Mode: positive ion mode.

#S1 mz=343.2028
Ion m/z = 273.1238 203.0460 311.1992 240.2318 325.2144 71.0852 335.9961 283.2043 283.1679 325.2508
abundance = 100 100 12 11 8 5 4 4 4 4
ann = [C13H22O4P+] [C8H12O4P+] - - - [C5H11+] - - - -
Interpretation: Ion C18H32O4P+, likely [M+H]+ of C18H31O4P; structure open. Likely class: Organic phosphoric acids and derivatives. Retention 10.1 min.
Chance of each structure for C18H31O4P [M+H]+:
CCC(C)(C)c1ccc(OP(=O)(OC)OC)c(C(C)(C)CC)c1 (in silico) 20%
none of these 80%

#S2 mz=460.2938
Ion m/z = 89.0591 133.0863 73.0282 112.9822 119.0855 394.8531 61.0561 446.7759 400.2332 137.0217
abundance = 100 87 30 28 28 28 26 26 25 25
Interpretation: Best ion formula, uncertain: C20H46NO8S+. This ion alone may not settle the call. Retention 10.8 min.

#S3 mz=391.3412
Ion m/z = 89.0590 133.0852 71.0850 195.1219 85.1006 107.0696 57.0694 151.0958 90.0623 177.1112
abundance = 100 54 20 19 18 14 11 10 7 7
ann = - - [C5H11+] [C8H19O5+] [C6H13+] [C4H11O3+] [C4H9+] [C6H15O4+] - -
Interpretation: [M+H]+ of C22H46O5; a weak lead is 2-[2-[2-(2-tetradecoxyethoxy)ethoxy]ethoxy]ethanol, CCCCCCCCCCCCCCOCCOCCOCCOCCO or something close to it. Retention 10.7 min.
Chance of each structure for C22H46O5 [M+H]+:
2-[2-[2-(2-tetradecoxyethoxy)ethoxy]ethoxy]ethanol, CCCCCCCCCCCCCCOCCOCCOCCOCCO 64%
none of these 36%

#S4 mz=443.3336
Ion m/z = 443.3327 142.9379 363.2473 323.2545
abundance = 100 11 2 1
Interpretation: Ion formula C23H48NaO6+; adduct and structure open. This ion alone may not settle the call. Retention 10.5 min.

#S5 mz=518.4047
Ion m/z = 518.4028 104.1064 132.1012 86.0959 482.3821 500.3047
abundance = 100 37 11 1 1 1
ann = [C28H56NO7+ precursor] [C5H14NO+] [C6H14NO2+] - - -
Interpretation: [M+H]+ of C28H55NO7; a weak lead is LDGCC 18:0, CCCCCCCCCCCCCCCCCC(=O)OCC(O)COC(OCC[N+](C)(C)C)C(=O)[O-] or something close to it. Retention 9.6 min.
Chance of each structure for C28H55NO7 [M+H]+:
LDGCC 18:0, CCCCCCCCCCCCCCCCCC(=O)OCC(O)COC(OCC[N+](C)(C)C)C(=O)[O-] 61%
none of these 39%

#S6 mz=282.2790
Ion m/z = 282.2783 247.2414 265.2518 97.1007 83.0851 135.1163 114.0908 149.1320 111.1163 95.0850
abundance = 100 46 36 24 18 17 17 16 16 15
ann = [C18H36NO+ precursor] [C18H31+] [C18H33O+] [C7H13+] [C6H11+] [C10H15+] [C6H12NO+] [C11H17+] [C8H15+] [C7H11+]
Interpretation: Tentatively the lipid FA 18:1 amide (C18H35NO, [M+H]+). Retention 10.6 min.

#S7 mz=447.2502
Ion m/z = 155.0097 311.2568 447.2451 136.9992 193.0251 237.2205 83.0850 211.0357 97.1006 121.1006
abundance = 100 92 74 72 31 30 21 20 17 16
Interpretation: Fragments with one fitting formula: 121.1006 C9H13+, 97.1006 C7H13+, 83.0850 C6H11+. Candidate ion formulas, none certain: C22H40O7P+ (100% of fragment height). Retention 10.0 min.

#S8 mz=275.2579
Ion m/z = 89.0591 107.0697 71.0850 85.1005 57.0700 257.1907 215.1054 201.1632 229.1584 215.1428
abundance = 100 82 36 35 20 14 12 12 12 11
ann = - [C4H11O3+] [C5H11+] [C6H13+] [C4H9+] - - - - -
Interpretation: Likely 2-(2-dodecoxyethoxy)ethanol, CCCCCCCCCCCCOCCOCCO or a close isomer (C16H34O3, [M+H]+). This scan alone may not settle the call. Retention 10.2 min.
Chance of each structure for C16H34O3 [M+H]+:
2-(2-dodecoxyethoxy)ethanol, CCCCCCCCCCCCOCCOCCO 73%
none of these 27%

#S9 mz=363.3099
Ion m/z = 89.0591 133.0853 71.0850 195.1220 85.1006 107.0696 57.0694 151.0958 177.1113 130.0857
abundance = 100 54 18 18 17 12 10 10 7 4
ann = - - [C5H11+] [C8H19O5+] [C6H13+] [C4H11O3+] [C4H9+] [C6H15O4+] - -
Interpretation: [M+H]+ of C20H42O5; a weak lead is 3,6,9,12-Tetraoxatetracosan-1-ol, CCCCCCCCCCCCOCCOCCOCCOCCO or something close to it. Likely class: Organooxygen compounds. Retention 10.7 min.
Chance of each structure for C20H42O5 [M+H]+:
3,6,9,12-Tetraoxatetracosan-1-ol, CCCCCCCCCCCCOCCOCCOCCOCCO 66%
none of these 34%

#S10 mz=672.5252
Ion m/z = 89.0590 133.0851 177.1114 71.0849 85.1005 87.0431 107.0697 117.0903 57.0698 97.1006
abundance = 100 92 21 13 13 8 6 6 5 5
ann = [C4H9O2+] [C6H13O3+] [C8H17O4+] [C5H11+] [C6H13+] [C4H7O2+] [C4H11O3+] [C6H13O2+] [C4H9+] [C7H13+]
Interpretation: [M+NH4]+ of C34H70O11; a weak lead is CCCCCCCCCCCCCCOCCOCCOCCOCCOCCOCCOCCOCCOCCOCCO or something close to it. Retention 10.6 min.
Chance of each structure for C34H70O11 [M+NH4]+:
CCCCCCCCCCCCCCOCCOCCOCCOCCOCCOCCOCCOCCOCCOCCO 44%
none of these 56%

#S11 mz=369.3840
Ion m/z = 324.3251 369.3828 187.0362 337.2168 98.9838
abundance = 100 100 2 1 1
ann = [C21H42NO+] [C23H49N2O+ precursor] - - -
Interpretation: Ion C23H49N2O+, likely [M+H]+ of C23H48N2O; structure open. Retention 9.5 min.
Chance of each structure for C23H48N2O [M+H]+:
Stearamidopropyl dimethylamine, CCCCCCCCCCCCCCCCCC(=O)NCCCN(C)C 41%
N-[3-(dimethylamino)propyl]-16-methylheptadecanamide, CC(C)CCCCCCCCCCCCCCC(=O)NCCCN(C)C 24%
N-[1-(dimethylamino)propan-2-yl]octadecanamide, CCCCCCCCCCCCCCCCCC(=O)NC(C)CN(C)C 7%
none of these 28%

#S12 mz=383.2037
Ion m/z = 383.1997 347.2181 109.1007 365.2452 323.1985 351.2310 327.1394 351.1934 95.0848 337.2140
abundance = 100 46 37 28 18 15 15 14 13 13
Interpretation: Precursor loses C4H8 to 327.1394. Fragments with one fitting formula: 109.1007 C8H13+, 95.0848 C7H11+. Retention 9.7 min.

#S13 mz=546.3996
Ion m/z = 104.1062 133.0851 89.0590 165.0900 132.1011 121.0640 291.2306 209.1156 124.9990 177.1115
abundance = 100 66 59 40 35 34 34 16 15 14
ann = - - - [C10H13O2+] - [C8H9O+] [C19H31O2+] [C12H17O3+] - -
Interpretation: Best ion formula, uncertain: C29H56NO8+. Retention 10.0 min.

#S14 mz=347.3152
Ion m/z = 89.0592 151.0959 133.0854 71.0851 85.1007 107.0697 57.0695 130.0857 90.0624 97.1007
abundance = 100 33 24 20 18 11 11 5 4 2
ann = - [C6H15O4+] - [C5H11+] [C6H13+] [C4H11O3+] [C4H9+] - - -
Interpretation: Likely 2-[2-(2-tetradecoxyethoxy)ethoxy]ethanol, CCCCCCCCCCCCCCOCCOCCOCCO or a close isomer (C20H42O4, [M+H]+). Retention 10.7 min.
Chance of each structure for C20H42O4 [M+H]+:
2-[2-(2-tetradecoxyethoxy)ethoxy]ethanol, CCCCCCCCCCCCCCOCCOCCOCCO 71%
none of these 29%

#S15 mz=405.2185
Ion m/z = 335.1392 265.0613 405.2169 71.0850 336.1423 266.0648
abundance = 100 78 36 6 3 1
ann = [C18H24O4P+] [C13H14O4P+] [C23H34O4P+ precursor] [C5H11+] - -
Interpretation: Ion C23H34O4P+, likely [M+H]+ of C23H33O4P; structure open. Retention 10.6 min.
Chance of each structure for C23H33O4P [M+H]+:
CCC(C)(C)c1ccc(OP(=O)(OC)Oc2ccc(C(C)(C)CC)cc2)cc1 (in silico) 17%
none of these 83%

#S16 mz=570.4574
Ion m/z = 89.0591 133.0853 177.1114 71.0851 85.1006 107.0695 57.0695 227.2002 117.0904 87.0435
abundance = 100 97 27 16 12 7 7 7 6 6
ann = [C4H9O2+] [C6H13O3+] [C8H17O4+] [C5H11+] [C6H13+] [C4H11O3+] [C4H9+] [C14H27O2+] [C6H13O2+] [C4H7O2+]
Interpretation: [M+NH4]+ of C29H60O9; a weak lead is CCCCCCCCCCCCCOCCOCCOCCOCCOCCOCCOCCOCCO or something close to it. Likely class: Organooxygen compounds. Retention 10.4 min.
Chance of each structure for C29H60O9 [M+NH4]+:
CCCCCCCCCCCCCOCCOCCOCCOCCOCCOCCOCCOCCO 24%
CC(C)CCCCCCCCCCOCCOCCOCCOCCOCCOCCOCCOCCO 10%
none of these 66%

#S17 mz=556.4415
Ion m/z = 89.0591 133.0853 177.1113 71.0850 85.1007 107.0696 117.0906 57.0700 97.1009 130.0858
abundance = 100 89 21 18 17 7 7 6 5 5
ann = [C4H9O2+] [C6H13O3+] [C8H17O4+] [C5H11+] [C6H13+] [C4H11O3+] [C6H13O2+] [C4H9+] [C7H13+] -
Interpretation: [M+NH4]+ of C28H58O9; a weak lead is Octaethylene glycol monododecyl ether, CCCCCCCCCCCCOCCOCCOCCOCCOCCOCCOCCOCCO or something close to it. Retention 10.1 min.
Chance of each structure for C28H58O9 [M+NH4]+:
Octaethylene glycol monododecyl ether, CCCCCCCCCCCCOCCOCCOCCOCCOCCOCCOCCOCCO 56%
none of these 44%

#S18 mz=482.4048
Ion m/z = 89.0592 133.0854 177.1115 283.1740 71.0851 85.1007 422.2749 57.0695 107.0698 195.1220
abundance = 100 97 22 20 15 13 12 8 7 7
ann = - - - [C12H27O7+] [C5H11+] [C6H13+] - [C4H9+] [C4H11O3+] [C8H19O5+]
Interpretation: Ion C25H56NO7+, likely [M+NH4]+ of C25H52O7; structure open. Likely class: Organooxygen compounds. Retention 10.4 min.
Chance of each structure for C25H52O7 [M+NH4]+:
CCCCCCCCCCCCCOCCOCCOCCOCCOCCOCCO 27%
CCCCCCCCCCCC(C)OCCOCCOCCOCCOCCOCCO (in silico) 8%
none of these 65%

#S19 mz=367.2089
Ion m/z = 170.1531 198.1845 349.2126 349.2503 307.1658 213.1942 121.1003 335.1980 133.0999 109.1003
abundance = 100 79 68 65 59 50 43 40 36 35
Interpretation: Best ion formula, uncertain: C18H32NaO6+. This scan alone may not settle the call. Retention 9.5 min.

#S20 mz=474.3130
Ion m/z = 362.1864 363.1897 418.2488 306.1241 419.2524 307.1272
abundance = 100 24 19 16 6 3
ann = [C20H29NO3P+] - [C24H37NO3P+] [C16H21NO3P+] - -
Interpretation: Best ion formula, uncertain: C28H45NO3P+. Retention 10.8 min.
Chance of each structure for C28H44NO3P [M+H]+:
CC(C)(C)c1ccc(OP(N)(=O)Oc2ccc(C(C)(C)C)cc2C(C)(C)C)c(C(C)(C)C)c1 (in silico) 13%
none of these 87%

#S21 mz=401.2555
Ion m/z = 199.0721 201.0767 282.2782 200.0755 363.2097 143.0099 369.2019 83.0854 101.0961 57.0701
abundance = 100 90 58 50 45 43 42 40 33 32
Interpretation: Fragments with one fitting formula: 101.0961 C6H13O+, 83.0854 C6H11+, 57.0701 C4H9+. Retention 9.6 min.

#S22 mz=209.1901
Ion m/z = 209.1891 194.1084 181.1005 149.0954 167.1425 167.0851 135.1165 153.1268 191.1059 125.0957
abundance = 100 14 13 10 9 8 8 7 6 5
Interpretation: Ion formula C14H25O+; adduct and structure open. Retention 9.5 min.

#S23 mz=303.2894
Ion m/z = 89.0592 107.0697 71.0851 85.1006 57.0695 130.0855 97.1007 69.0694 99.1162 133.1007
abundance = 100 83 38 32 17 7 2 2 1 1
ann = - [C4H11O3+] [C5H11+] [C6H13+] [C4H9+] - - - - -
Interpretation: [M+H]+ of C18H38O3; a weak lead is 2-(2-tetradecoxyethoxy)ethanol, CCCCCCCCCCCCCCOCCOCCO or something close to it. Likely class: Organooxygen compounds. Retention 10.7 min.
Chance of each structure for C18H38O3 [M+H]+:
2-(2-tetradecoxyethoxy)ethanol, CCCCCCCCCCCCCCOCCOCCO 57%
none of these 43%

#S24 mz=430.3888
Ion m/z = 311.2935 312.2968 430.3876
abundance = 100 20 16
ann = [C20H39O2+] - [C25H52NO4+ precursor]
Interpretation: Best ion formula, uncertain: C25H52NO4+. Retention 9.5 min.
Chance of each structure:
bis(2-hydroxyethyl)-methyl-(2-octadecanoyloxyethyl)azanium, CCCCCCCCCCCCCCCCCC(=O)OCC[N+](C)(CCO)CCO as [M]+ 23%
2-(2-prop-2-enoxyethoxy)ethyl octadecanoate, C=CCOCCOCCOC(=O)CCCCCCCCCCCCCCCCC as [M+NH4]+ 7%
none of these 70%

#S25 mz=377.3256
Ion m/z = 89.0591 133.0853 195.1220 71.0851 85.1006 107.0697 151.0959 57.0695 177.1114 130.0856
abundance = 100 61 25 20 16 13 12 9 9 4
ann = - - [C8H19O5+] [C5H11+] [C6H13+] [C4H11O3+] [C6H15O4+] [C4H9+] - -
Interpretation: [M+H]+ of C21H44O5; a weak lead is 2-[2-[2-(2-tridecoxyethoxy)ethoxy]ethoxy]ethanol, CCCCCCCCCCCCCOCCOCCOCCOCCO or something close to it. Retention 10.5 min.
Chance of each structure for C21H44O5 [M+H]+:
2-[2-[2-(2-tridecoxyethoxy)ethoxy]ethoxy]ethanol, CCCCCCCCCCCCCOCCOCCOCCOCCO 58%
none of these 42%

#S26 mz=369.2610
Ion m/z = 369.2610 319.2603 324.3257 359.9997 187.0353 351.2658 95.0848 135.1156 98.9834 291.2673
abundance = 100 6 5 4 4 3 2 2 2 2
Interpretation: Ion formula C19H38NaO5+; adduct and structure open. This ion alone may not settle the call. Retention 10.6 min.

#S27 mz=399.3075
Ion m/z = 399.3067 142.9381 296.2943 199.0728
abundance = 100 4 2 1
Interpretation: Ion formula C21H44NaO5+; adduct and structure open. This ion alone may not settle the call. Retention 10.2 min.

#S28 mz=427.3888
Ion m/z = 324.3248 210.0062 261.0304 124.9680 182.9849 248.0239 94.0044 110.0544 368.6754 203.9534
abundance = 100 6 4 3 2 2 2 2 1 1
ann = [C21H42NO+] - - - - - - - - -
Interpretation: Best ion formula, uncertain: C25H51N2O3+. Retention 9.7 min.
Chance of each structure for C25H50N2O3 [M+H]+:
carboxymethyl-dimethyl-[3-(octadecanoylamino)propyl]azanium, CCCCCCCCCCCCCCCCCC(=O)NCCC[N+](C)(C)CC(=O)[O-] 34%
CC(C)CCCCCCCCCCCCCCC(=O)NCCC[N+](C)(C)CC(=O)[O-] 3%
none of these 63%

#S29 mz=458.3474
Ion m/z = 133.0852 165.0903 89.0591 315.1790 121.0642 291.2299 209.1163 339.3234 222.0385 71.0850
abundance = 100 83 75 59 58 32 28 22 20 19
ann = - [C10H13O2+] - [C16H27O6+] [C8H9O+] - [C12H17O3+] [C22H43O2+] - [C5H11+]
Interpretation: [M+NH4]+ of C25H44O6; a weak lead is CCCCCCCCCc1ccc(OCCOCCOCCOCCOCCO)cc1 or something close to it. Likely class: Benzene and substituted derivatives. Retention 10.0 min.
Chance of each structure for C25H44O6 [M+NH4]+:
CCCCCCC(C)(C)c1ccc(OCCOCCOCCOCCOCCO)cc1 28%
CCCCCCCCCc1ccc(OCCOCCOCCOCCOCCO)cc1 14%
none of these 58%

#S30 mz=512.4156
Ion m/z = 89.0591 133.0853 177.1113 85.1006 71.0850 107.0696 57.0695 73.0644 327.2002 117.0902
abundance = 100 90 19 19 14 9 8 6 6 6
ann = [C4H9O2+] [C6H13O3+] [C8H17O4+] [C6H13+] [C5H11+] [C4H11O3+] [C4H9+] [C4H9O+] [C14H31O8+] [C6H13O2+]
Interpretation: [M+NH4]+ of C26H54O8; a weak lead is Dodecylheptaglycol, CCCCCCCCCCCCOCCOCCOCCOCCOCCOCCOCCO or something close to it. Likely class: Organooxygen compounds. Retention 10.1 min.
Chance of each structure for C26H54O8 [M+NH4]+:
Dodecylheptaglycol, CCCCCCCCCCCCOCCOCCOCCOCCOCCOCCOCCO 69%
none of these 31%

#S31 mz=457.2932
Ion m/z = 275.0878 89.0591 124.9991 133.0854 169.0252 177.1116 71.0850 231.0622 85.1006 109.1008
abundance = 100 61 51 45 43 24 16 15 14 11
ann = [C8H20O8P+] [C4H9O2+] [C2H6O4P+] [C6H13O3+] [C4H10O5P+] [C8H17O4+] [C5H11+] [C6H16O7P+] [C6H13+] [C8H13+]
Interpretation: [M+H]+ of C21H45O8P; a weak lead is CCCCCCCCCCCCCOCCOCCOCCOCCOP(=O)(O)O or something close to it. Retention 9.7 min.
Chance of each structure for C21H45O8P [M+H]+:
CCCCCCCCCCCCCOCCOCCOCCOCCOP(=O)(O)O 32%
CC(C)CCCCCCCCCCOCCOCCOCCOCCOP(=O)(O)O (in silico) 3%
none of these 65%

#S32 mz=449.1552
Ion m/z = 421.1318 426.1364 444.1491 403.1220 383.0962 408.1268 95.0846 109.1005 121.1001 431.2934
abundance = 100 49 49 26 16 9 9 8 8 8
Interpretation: Fragments with one fitting formula: 109.1005 C8H13+. Retention 9.7 min.

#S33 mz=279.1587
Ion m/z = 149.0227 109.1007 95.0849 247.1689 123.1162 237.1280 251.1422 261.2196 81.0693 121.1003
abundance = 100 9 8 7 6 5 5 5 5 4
ann = [C8H5O3+] [C8H13+] [C7H11+] - [C9H15+] - - - [C6H9+] [C9H13+]
Interpretation: Ion C16H23O4+, likely [M+H]+ of C16H22O4; structure open. Retention 9.7 min.
Chance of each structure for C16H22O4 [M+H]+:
Dibutyl phthalate, CCCCOC(=O)c1ccccc1C(=O)OCCCC 16%
Diisobutyl phthalate, CC(C)COC(=O)c1ccccc1C(=O)OCC(C)C 8%
Octyl hydrogen phthalate, CCCCCCCCOC(=O)c1ccccc1C(=O)O 6%
MEHP, CCCCC(CC)COC(=O)c1ccccc1C(=O)O 4%
di-sec-butyl phthalate, CCC(C)OC(=O)c1ccccc1C(=O)OC(C)CC 4%
none of these 62%

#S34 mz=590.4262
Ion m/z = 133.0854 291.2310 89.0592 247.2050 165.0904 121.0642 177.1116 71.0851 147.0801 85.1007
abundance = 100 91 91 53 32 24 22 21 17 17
ann = - [C19H31O2+] - [C17H27O+] [C10H13O2+] [C8H9O+] - [C5H11+] [C10H11O+] [C6H13+]
Interpretation: [M+NH4]+ of C31H56O9; a weak lead is CCCCCCCCCc1ccc(OCCOCCOCCOCCOCCOCCOCCOCCO)cc1 or something close to it. Likely class: Phenol ethers. Retention 9.9 min.
Chance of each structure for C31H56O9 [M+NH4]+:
CCCCCCCCCc1ccc(OCCOCCOCCOCCOCCOCCOCCOCCO)cc1 30%
CCCCCCC(C)(C)c1ccc(OCCOCCOCCOCCOCCOCCOCCOCCO)cc1 20%
none of these 50%

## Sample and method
Source given for the study: environmental samples
Acquired on: LTQ Orbitrap Elite
Material: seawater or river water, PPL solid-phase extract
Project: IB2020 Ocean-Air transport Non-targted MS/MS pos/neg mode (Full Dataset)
